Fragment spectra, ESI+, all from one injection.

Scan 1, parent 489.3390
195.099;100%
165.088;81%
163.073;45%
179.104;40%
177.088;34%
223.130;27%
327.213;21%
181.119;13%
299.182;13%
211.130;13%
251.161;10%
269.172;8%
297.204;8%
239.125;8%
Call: Formula: undetermined. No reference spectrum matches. It comes off at 295 s.

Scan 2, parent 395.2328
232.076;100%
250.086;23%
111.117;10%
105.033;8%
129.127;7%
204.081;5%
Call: Composition C24H31N2O3+; not identified further. Much of the strong signal is not assigned to this ion. It comes off at 296 s.

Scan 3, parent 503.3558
165.088;100%
181.120;52% = C9H18NaO2+
269.172;16% = C13H26NaO4+
209.115;5%
225.146;4% = C11H22NaO3+
Call: Ion C25H52NaO8+, likely [M+Na]+ of C25H52O8; structure open. Another ion of the same compound would help confirm this. It comes off at 298 s.

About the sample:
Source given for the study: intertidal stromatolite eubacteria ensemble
MS platform: Q Exactive
Preparation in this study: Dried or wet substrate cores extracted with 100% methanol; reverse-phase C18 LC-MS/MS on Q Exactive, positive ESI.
Extract: methanol (100%)
Core depth: top
Method: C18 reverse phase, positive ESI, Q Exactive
Material: stromatolite substrate core
Study: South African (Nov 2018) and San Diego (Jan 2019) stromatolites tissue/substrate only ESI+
